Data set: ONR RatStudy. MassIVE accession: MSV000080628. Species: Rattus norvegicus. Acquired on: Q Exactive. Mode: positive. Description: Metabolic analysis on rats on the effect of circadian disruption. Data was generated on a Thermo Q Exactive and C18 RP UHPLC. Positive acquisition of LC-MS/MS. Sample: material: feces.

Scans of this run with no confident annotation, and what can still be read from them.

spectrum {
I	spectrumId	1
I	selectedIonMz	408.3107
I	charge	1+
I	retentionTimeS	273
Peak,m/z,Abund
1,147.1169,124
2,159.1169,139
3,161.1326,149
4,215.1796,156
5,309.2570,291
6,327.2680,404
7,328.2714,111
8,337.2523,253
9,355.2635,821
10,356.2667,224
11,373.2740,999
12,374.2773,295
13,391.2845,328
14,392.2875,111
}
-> Tentatively 12-Ketolithocholic acid, CC(CCC(=O)O)C1CCC2C3CCC4CC(O)CCC4(C)C3CC(=O)C12C (C24H38O4, [M+NH4]+). Likely class: Steroids and steroid derivatives. (p = 0.57).
Structure candidates for C24H38O4 [M+NH4]+, most likely first: 12-Ketolithocholic acid, CC(CCC(=O)O)C1CCC2C3CCC4CC(O)CCC4(C)C3CC(=O)C12C (57%); 7beta-Hydroxy-12-oxo-5beta-cholan-24-oic Acid, CC(CCC(=O)O)C1CCC2C3C(O)CC4CCCCC4(C)C3CC(=O)C12C (7%); 3a,7k-chenodeoxy-cholic-acid, CC(CCC(=O)O)C1CCC2C3C(=O)CC4CC(O)CCC4(C)C3CCC12C (6%); other (30%)
Peak assignments: 391.2845 C24H39O4+ (NH3 lost); 373.2740 C24H37O3+ (H2O + NH3 lost); 355.2635 C24H35O2+ (2 H2O + NH3 lost); 337.2523 C24H33O+ (H9NO3 lost); 327.2680 C23H35O+ (CH7NO3 lost); 309.2570 C23H33+ (CH9NO4 lost); 215.1796 C16H23+; 161.1326 C12H17+; 159.1169 C12H15+; 147.1169 C11H15+

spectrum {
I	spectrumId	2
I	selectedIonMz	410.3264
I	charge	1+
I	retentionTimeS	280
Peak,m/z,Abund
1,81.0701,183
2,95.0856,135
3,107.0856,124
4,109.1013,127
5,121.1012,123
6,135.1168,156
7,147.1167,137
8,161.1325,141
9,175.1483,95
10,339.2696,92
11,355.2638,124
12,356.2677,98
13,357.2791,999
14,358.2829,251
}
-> Likely Deoxycholic acid, CC(CCC(=O)O)C1CCC2C3CCC4CC(O)CCC4(C)C3CC(O)C12C or a close isomer (C24H40O4, [M+NH4]+). (p = 0.82).
Structure candidates for C24H40O4 [M+NH4]+, most likely first: Deoxycholic acid, CC(CCC(=O)O)C1CCC2C3CCC4CC(O)CCC4(C)C3CC(O)C12C (40%); Hyodeoxycholic acid, CC(CCC(=O)O)C1CCC2C3CC(O)C4CC(O)CCC4(C)C3CCC12C (8%); ChenoDeoxyCholic acid, CC(CCC(=O)O)C1CCC2C3C(O)CC4CC(O)CCC4(C)C3CCC12C (8%); CC(CCC(=O)O)C1CCC2C3CCC4CC(O)CCC4(C)C3C(O)CC12C (4%); 11beta,12beta-Dihydroxy-5beta-cholan-24-oic Acid, CC(CCC(=O)O)C1CCC2C3CCC4CCCCC4(C)C3C(O)C(O)C12C (4%); other (36%)
Peak assignments: 357.2791 C24H37O2+ (2 H2O + NH3 lost); 339.2696 C24H35O+ (H9NO3 lost); 175.1483 C13H19+; 161.1325 C12H17+; 147.1167 C11H15+; 135.1168 C10H15+; 121.1012 C9H13+; 109.1013 C8H13+; 107.0856 C8H11+; 95.0856 C7H11+; 81.0701 C6H9+

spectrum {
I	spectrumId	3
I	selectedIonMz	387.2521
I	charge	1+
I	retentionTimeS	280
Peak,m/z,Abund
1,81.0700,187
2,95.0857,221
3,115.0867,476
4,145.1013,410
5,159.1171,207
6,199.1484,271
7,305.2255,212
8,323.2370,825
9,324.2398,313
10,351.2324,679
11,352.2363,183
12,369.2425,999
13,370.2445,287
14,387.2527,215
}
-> Losses from the precursor: H2O to 369.2425, 2 H2O to 351.2324, CH2O2 + H2O to 323.2370. Fragments with one fitting formula: 159.1171 C12H15+, 145.1013 C11H13+, 115.0867 C5H11N2O+, 95.0857 C7H11+, 81.0700 C6H9+. No confident formula. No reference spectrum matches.

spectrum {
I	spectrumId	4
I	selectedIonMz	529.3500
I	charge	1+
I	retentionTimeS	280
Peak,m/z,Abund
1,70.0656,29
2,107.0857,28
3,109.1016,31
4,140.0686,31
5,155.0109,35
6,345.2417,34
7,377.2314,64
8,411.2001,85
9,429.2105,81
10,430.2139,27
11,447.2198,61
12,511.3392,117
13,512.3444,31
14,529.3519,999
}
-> Losses from the precursor: H2O to 511.3392. Fragments with one fitting formula: 109.1016 C8H13+, 107.0857 C8H11+, 70.0656 C4H8N+. No confident formula. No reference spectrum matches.

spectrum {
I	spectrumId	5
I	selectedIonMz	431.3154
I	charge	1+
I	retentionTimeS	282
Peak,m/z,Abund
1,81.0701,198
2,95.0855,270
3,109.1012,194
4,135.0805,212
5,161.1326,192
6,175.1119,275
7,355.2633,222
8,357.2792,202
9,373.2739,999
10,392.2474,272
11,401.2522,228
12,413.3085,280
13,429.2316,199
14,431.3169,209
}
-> Tentatively CC(CCC(=O)OCCCO)C1CCC2C3C(O)C(O)C4CC(O)CCC4(C)C3CCC12C or a related isomer (C27H46O6, [M+H-2H2O]+). Likely class: Steroids and steroid derivatives. (p = 0.54).
Structure candidates for C27H46O6 [M+H-2H2O]+, most likely first: CC(CCC(=O)OCCCO)C1CCC2C3C(O)C(O)C4CC(O)CCC4(C)C3CCC12C (12%); other (88%)
Peak assignments: 431.3169 C27H43O4+ precursor; 373.2739 C24H37O3+ (C3H6O lost); 357.2792 C24H37O2+ (C3H6O2 lost); 355.2633 C24H35O2+ (C3H8O2 lost); 175.1119 C12H15O+; 161.1326 C12H17+; 135.0805 C9H11O+; 109.1012 C8H13+; 95.0855 C7H11+; 81.0701 C6H9+

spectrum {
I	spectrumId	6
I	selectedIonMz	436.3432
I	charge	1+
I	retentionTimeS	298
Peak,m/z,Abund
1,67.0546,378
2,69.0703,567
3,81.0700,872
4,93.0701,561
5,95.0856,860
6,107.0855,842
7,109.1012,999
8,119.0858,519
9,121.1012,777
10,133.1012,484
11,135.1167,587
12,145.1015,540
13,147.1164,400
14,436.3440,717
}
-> Tentative formulas, best first: C26H46NO4+ (score 0.86, explains 96%). Top candidate: [M+H]+ of C26H45NO4. If C26H46NO4+: peaks explained: 147.1164 C11H15+, 145.1015 C11H13+, 135.1167 C10H15+, 133.1012 C10H13+, 121.1012 C9H13+, 119.0858 C9H11+, 109.1012 C8H13+, 107.0855 C8H11+, 95.0856 C7H11+, 93.0701 C7H9+, 81.0700 C6H9+, 69.0703 C5H9+, 67.0546 C5H7+. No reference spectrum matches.

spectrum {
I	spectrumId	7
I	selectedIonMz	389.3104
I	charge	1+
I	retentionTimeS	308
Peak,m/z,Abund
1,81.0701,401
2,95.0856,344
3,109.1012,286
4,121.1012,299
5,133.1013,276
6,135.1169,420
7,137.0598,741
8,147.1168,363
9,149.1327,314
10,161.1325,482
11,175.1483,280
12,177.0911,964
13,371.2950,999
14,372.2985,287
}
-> Fragments with one fitting formula: 161.1325 C12H17+, 149.1327 C11H17+, 147.1168 C11H15+, 135.1169 C10H15+, 133.1013 C10H13+, 121.1012 C9H13+, 109.1012 C8H13+, 95.0856 C7H11+, 81.0701 C6H9+. No confident formula. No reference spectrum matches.

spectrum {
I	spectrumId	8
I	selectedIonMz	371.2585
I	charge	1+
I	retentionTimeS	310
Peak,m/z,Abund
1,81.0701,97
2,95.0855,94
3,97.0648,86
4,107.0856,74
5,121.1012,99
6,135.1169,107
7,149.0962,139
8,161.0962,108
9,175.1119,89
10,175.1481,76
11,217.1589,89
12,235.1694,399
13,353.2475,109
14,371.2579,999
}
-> [M+H]+ of C24H34O3, probably 3-oxochola-4,6-dien-24-oate, CC(CCC(=O)O)C1CCC2C3C=CC4=CC(=O)CCC4(C)C3CCC12C. Likely class: Steroids and steroid derivatives. (p = 0.86).
Structure candidates for C24H34O3 [M+H]+, most likely first: 3-oxochola-4,6-dien-24-oate, CC(CCC(=O)O)C1CCC2C3C=CC4=CC(=O)CCC4(C)C3CCC12C (86%); C=CCC1CC2=CC(=O)CCC2(C)C2CCC3(C)C(CC(=O)O)CCC3C12 (3%); other (11%)
Peak assignments: 371.2579 C24H35O3+ precursor; 353.2475 C24H33O2+ (H2O lost); 235.1694 C15H23O2+; 217.1589 C15H21O+; 175.1481 C13H19+; 175.1119 C12H15O+; 161.0962 C11H13O+; 149.0962 C10H13O+; 135.1169 C10H15+; 121.1012 C9H13+; 107.0856 C8H11+; 97.0648 C6H9O+; 95.0855 C7H11+; 81.0701 C6H9+

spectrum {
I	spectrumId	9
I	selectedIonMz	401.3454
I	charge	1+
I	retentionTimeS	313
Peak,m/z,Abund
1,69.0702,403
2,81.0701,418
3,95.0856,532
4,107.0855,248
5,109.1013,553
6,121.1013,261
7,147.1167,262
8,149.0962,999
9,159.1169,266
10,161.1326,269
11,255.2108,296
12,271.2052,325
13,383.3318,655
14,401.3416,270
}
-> Fragments with one fitting formula: 161.1326 C12H17+, 159.1169 C12H15+, 147.1167 C11H15+, 121.1013 C9H13+, 109.1013 C8H13+, 107.0855 C8H11+, 95.0856 C7H11+, 81.0701 C6H9+, 69.0702 C5H9+. No confident formula. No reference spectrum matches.

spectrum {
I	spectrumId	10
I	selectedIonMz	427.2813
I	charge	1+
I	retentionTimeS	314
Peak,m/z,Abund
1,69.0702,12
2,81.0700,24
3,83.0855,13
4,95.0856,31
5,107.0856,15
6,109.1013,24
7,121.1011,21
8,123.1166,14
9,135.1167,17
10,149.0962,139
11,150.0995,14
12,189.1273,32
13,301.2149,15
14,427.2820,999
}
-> Ion C25H40NaO4+, likely [M+Na]+ of C25H40O4; structure open. (p = 0.78).
Peak assignments: 427.2820 C25H40NaO4+ precursor; 189.1273 C13H17O+; 149.0962 C10H13O+; 135.1167 C10H15+; 123.1166 C9H15+; 121.1011 C9H13+; 109.1013 C8H13+; 107.0856 C8H11+; 95.0856 C7H11+; 83.0855 C6H11+; 81.0700 C6H9+; 69.0702 C5H9+

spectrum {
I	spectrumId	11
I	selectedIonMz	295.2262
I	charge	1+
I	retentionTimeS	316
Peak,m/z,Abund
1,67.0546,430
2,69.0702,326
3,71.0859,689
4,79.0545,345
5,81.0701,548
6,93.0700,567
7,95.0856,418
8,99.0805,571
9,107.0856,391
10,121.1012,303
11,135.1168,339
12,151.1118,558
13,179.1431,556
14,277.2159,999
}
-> Ion C18H31O3+, likely [M+H]+ of C18H30O3; structure open. Likely class: Fatty Acyls. (p = 0.98).
Peak assignments: 277.2159 C18H29O2+ (H2O lost); 179.1431 C12H19O+; 151.1118 C10H15O+; 135.1168 C10H15+; 121.1012 C9H13+; 107.0856 C8H11+; 99.0805 C6H11O+; 95.0856 C7H11+; 93.0700 C7H9+; 81.0701 C6H9+; 79.0545 C6H7+; 71.0859 C5H11+; 69.0702 C5H9+; 67.0546 C5H7+

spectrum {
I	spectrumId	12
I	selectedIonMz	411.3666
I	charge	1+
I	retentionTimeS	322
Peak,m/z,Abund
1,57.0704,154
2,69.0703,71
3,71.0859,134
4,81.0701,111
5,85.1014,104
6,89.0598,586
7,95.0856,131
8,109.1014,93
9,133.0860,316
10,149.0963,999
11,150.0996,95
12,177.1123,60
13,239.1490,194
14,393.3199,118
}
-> Fragments with one fitting formula: 109.1014 C8H13+, 95.0856 C7H11+, 89.0598 C4H9O2+, 85.1014 C6H13+, 81.0701 C6H9+, 71.0859 C5H11+, 69.0703 C5H9+, 57.0704 C4H9+. No confident formula. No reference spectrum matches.

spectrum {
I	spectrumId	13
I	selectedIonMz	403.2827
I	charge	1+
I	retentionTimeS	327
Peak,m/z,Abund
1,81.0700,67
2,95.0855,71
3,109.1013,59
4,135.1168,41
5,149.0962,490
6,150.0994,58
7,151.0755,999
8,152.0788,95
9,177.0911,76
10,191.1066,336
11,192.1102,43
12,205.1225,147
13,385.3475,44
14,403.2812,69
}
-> Ion C25H39O4+, likely [M+H]+ of C25H38O4; structure open. (p = 0.77).
Peak assignments: 403.2812 C25H39O4+ precursor; 205.1225 C13H17O2+; 191.1066 C12H15O2+; 177.0911 C11H13O2+; 151.0755 C9H11O2+; 149.0962 C10H13O+; 135.1168 C10H15+; 109.1013 C8H13+; 95.0855 C7H11+; 81.0700 C6H9+

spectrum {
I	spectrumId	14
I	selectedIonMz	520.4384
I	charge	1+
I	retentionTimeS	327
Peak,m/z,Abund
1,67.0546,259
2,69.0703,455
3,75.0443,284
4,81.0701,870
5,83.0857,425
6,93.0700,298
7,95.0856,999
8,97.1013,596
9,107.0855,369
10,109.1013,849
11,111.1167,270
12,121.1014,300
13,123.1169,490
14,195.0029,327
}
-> Ion formula probably C32H58NO4+. This scan alone may not settle the call. (p = 0.62).
Peak assignments: 123.1169 C9H15+; 121.1014 C9H13+; 111.1167 C8H15+; 109.1013 C8H13+; 107.0855 C8H11+; 97.1013 C7H13+; 95.0856 C7H11+; 93.0700 C7H9+; 83.0857 C6H11+; 81.0701 C6H9+; 75.0443 C3H7O2+; 69.0703 C5H9+; 67.0546 C5H7+

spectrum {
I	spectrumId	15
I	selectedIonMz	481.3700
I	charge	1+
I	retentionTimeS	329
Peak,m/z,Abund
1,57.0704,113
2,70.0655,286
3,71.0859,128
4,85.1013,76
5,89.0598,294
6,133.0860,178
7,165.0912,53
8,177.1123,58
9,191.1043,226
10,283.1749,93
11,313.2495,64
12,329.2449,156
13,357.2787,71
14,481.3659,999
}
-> Fragments with one fitting formula: 89.0598 C4H9O2+, 85.1013 C6H13+, 71.0859 C5H11+, 70.0655 C4H8N+, 57.0704 C4H9+. No confident formula. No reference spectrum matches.

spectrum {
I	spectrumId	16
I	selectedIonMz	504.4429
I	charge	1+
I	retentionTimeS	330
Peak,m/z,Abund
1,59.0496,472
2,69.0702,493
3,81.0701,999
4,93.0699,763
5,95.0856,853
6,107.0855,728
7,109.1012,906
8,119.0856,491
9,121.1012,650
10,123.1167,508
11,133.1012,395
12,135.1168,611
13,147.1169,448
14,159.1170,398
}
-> Ion C32H58NO3+, likely [M+NH4]+ of C32H54O3; structure open. (p = 0.79).
Peak assignments: 159.1170 C12H15+; 147.1169 C11H15+; 135.1168 C10H15+; 133.1012 C10H13+; 123.1167 C9H15+; 121.1012 C9H13+; 119.0856 C9H11+; 109.1012 C8H13+; 107.0855 C8H11+; 95.0856 C7H11+; 93.0699 C7H9+; 81.0701 C6H9+; 69.0702 C5H9+; 59.0496 C3H7O+

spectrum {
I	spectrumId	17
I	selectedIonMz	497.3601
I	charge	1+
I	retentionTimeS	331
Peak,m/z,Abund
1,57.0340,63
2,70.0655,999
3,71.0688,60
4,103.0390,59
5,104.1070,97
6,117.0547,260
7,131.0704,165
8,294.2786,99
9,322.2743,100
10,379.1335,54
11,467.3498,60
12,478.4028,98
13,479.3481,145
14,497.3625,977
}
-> Losses from the precursor: H2O to 479.3481. Fragments with one fitting formula: 117.0547 C5H9O3+, 104.1070 C5H14NO+, 103.0390 C4H7O3+, 70.0655 C4H8N+, 57.0340 C3H5O+. Tentative formulas, best first: C27H49N2O6+ (score 0.49, explains 77%). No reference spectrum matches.

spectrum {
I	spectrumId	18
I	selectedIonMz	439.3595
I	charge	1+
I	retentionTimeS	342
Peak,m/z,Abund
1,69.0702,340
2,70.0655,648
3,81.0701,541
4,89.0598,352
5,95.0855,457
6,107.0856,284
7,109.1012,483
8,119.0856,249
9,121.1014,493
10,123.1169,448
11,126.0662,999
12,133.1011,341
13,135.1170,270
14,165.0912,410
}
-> Fragments with one fitting formula: 135.1170 C10H15+, 133.1011 C10H13+, 123.1169 C9H15+, 121.1014 C9H13+, 119.0856 C9H11+, 109.1012 C8H13+, 107.0856 C8H11+, 95.0855 C7H11+, 89.0598 C4H9O2+, 81.0701 C6H9+, 70.0655 C4H8N+, 69.0702 C5H9+. No confident formula. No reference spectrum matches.

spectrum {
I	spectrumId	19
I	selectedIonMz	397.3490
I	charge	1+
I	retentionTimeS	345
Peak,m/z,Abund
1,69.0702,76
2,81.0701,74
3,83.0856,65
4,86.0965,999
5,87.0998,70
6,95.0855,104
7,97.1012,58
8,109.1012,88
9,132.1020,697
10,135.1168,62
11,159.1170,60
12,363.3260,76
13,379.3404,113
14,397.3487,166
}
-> Losses from the precursor: H2O to 379.3404. Fragments with one fitting formula: 159.1170 C12H15+, 135.1168 C10H15+, 109.1012 C8H13+, 97.1012 C7H13+, 95.0855 C7H11+, 86.0965 C5H12N+, 83.0856 C6H11+, 81.0701 C6H9+, 69.0702 C5H9+. No confident formula. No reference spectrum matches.

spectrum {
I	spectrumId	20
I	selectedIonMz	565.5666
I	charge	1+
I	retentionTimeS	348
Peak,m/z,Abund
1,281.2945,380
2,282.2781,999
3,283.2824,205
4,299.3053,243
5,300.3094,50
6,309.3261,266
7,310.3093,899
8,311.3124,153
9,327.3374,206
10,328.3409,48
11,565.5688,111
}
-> Likely N-[2-(hexadecanoylamino)ethyl]octadecanamide, CCCCCCCCCCCCCCCCCC(=O)NCCNC(=O)CCCCCCCCCCCCCCC or a close isomer (C36H72N2O2, [M+H]+). Likely class: Fatty Acyls. (p = 0.73).
Structure candidates for C36H72N2O2 [M+H]+, most likely first: N-[2-(hexadecanoylamino)ethyl]octadecanamide, CCCCCCCCCCCCCCCCCC(=O)NCCNC(=O)CCCCCCCCCCCCCCC (73%); other (27%)
Peak assignments: 565.5688 C36H73N2O2+ precursor; 327.3374 C20H43N2O+; 310.3093 C20H40NO+; 309.3261 C20H41N2+; 299.3053 C18H39N2O+; 282.2781 C18H36NO+; 281.2945 C18H37N2+

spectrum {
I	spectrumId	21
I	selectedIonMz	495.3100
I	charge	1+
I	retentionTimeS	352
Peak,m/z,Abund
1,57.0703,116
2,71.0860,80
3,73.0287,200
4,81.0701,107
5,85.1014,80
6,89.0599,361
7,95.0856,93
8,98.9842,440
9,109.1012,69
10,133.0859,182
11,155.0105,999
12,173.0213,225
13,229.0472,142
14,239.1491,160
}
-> Ion C24H48O8P+, likely [M+H]+ of C24H47O8P; structure open. Likely class: Glycerophospholipids. (p = 0.94).
Peak assignments: 229.0472 C6H14O7P+; 173.0213 C3H10O6P+; 155.0105 C3H8O5P+; 133.0859 C6H13O3+; 109.1012 C8H13+; 98.9842 H4O4P+; 95.0856 C7H11+; 89.0599 C4H9O2+; 85.1014 C6H13+; 81.0701 C6H9+; 73.0287 C3H5O2+; 71.0860 C5H11+; 57.0703 C4H9+

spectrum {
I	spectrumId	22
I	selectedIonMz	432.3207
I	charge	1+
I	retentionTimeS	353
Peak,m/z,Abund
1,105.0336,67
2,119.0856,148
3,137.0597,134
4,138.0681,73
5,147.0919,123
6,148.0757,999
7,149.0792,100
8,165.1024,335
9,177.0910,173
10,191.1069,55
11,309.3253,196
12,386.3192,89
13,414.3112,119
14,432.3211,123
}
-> Losses from the precursor: H2O to 414.3112. Tentative formulas, best first: C25H42N3O3+ (score 0.76, explains 93%). Top candidate: [M+H]+ of C25H41N3O3. If C25H42N3O3+: fragment formulas: 414.3112 C25H40N3O2+, 191.1069 C12H15O2+, 177.0910 C11H13O2+, 165.1024 C9H13N2O+, 148.0757 C9H10NO+, 147.0919 C9H11N2+, 137.0597 C8H9O2+, 119.0856 C9H11+, 105.0336 C7H5O+. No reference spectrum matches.

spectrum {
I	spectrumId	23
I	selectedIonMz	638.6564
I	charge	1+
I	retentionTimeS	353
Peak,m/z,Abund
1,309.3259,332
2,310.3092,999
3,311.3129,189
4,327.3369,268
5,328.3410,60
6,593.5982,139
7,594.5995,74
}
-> Losses from the precursor: C2H7N to 593.5982. Tentative formulas, best first: C40H84N3O2+ (score 0.09, explains 71%). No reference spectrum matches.

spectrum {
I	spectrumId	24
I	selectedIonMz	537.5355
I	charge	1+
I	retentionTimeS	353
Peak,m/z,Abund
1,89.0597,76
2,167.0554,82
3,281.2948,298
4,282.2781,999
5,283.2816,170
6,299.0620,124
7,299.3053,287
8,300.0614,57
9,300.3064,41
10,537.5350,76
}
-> Likely N-[2-(hexadecanoylamino)ethyl]hexadecanamide, CCCCCCCCCCCCCCCC(=O)NCCNC(=O)CCCCCCCCCCCCCCC or a close isomer (C34H68N2O2, [M+H]+). Likely class: Fatty Acyls. (p = 0.71).
Structure candidates for C34H68N2O2 [M+H]+, most likely first: N-[2-(hexadecanoylamino)ethyl]hexadecanamide, CCCCCCCCCCCCCCCC(=O)NCCNC(=O)CCCCCCCCCCCCCCC (71%); 2-hexyl-N-[2-(2-hexyldecanoylamino)ethyl]decanamide, CCCCCCCCC(CCCCCC)C(=O)NCCNC(=O)C(CCCCCC)CCCCCCCC (4%); other (25%)
Peak assignments: 537.5350 C34H69N2O2+ precursor; 299.3053 C18H39N2O+; 282.2781 C18H36NO+; 281.2948 C18H37N2+

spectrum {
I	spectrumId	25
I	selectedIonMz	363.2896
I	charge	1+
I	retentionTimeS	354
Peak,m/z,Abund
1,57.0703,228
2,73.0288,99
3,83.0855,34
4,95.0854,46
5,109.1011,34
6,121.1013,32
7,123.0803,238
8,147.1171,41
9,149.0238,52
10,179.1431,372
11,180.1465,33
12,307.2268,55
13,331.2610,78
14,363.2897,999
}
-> Tentatively methyl 11-(3,4-dimethyl-5-pentylfuran-2-yl)undec-10-enoate, CCCCCc1oc(C=CCCCCCCCCC(=O)OC)c(C)c1C or a related isomer (C23H38O3, [M+H]+). This scan alone may not settle the call. (p = 0.51).
Structure candidates for C23H38O3 [M+H]+, most likely first: methyl 11-(3,4-dimethyl-5-pentylfuran-2-yl)undec-10-enoate, CCCCCc1oc(C=CCCCCCCCCC(=O)OC)c(C)c1C (51%); other (49%)
Peak assignments: 363.2897 C23H39O3+ precursor; 307.2268 C19H31O3+ (C4H8 lost); 179.1431 C12H19O+; 147.1171 C11H15+; 123.0803 C8H11O+; 121.1013 C9H13+; 109.1011 C8H13+; 95.0854 C7H11+; 83.0855 C6H11+; 73.0288 C3H5O2+; 57.0703 C4H9+

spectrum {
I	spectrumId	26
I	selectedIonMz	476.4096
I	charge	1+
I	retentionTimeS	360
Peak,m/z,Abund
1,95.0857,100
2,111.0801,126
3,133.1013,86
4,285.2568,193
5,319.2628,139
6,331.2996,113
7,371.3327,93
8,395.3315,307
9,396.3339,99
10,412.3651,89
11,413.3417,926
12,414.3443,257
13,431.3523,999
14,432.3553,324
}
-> Ion formula probably C30H54NO3+. (p = 0.88).
Peak assignments: 431.3523 C28H47O3+ (C2H7N lost); 413.3417 C28H45O2+ (C2H9NO lost); 395.3315 C28H43O+ (C2H11NO2 lost); 371.3327 C26H43O+; 331.2996 C23H39O+; 319.2628 C21H35O2+; 285.2568 C21H33+; 133.1013 C10H13+; 111.0801 C7H11O+; 95.0857 C7H11+

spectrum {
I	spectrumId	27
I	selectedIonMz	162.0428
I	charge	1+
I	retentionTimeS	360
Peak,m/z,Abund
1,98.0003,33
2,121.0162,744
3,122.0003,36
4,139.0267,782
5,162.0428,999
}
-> Reads as calcium adduct ion (CaC2H10N4O2+). (p = 0.67)

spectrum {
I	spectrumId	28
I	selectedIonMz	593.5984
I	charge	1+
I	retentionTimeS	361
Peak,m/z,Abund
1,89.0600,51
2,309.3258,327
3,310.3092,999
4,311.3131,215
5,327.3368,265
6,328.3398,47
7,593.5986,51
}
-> Likely CCCCCCCCCCCCCCCCCC(=O)NCCNC(=O)CCCCCCCCCCCCCCCCC or a close isomer (C38H76N2O2, [M+H]+). Likely class: Fatty Acyls. (p = 0.75).
Structure candidates for C38H76N2O2 [M+H]+, most likely first: CCCCCCCCCCCCCCCCCC(=O)NCCNC(=O)CCCCCCCCCCCCCCCCC (75%); other (25%)
Peak assignments: 593.5986 C38H77N2O2+ precursor; 327.3368 C20H43N2O+; 310.3092 C20H40NO+; 309.3258 C20H41N2+

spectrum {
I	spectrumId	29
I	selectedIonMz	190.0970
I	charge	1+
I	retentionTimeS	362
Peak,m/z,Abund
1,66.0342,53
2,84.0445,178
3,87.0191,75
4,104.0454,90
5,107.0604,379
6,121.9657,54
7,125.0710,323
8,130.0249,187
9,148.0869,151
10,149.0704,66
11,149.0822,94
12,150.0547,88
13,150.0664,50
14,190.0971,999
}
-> Ion C10H12N3O+, likely [M+H]+ of C10H11N3O; structure open. This scan alone may not settle the call. (p = 0.84).
Structure candidates for C10H11N3O [M+H]+, most likely first: Cc1cc(C)n2c(=O)cc(C)nc2n1 (in silico) (18%); other (82%)
Peak assignments: 190.0971 C10H12N3O+ precursor; 150.0664 C7H8N3O+ (C3H4 lost); 149.0704 C8H9N2O+ (C2H3N lost); 148.0869 C8H10N3+ (C2H2O lost); 125.0710 C6H9N2O+ (C4H3N lost); 107.0604 C6H7N2+ (C4H5NO lost); 84.0445 C4H6NO+; 66.0342 C4H4N+
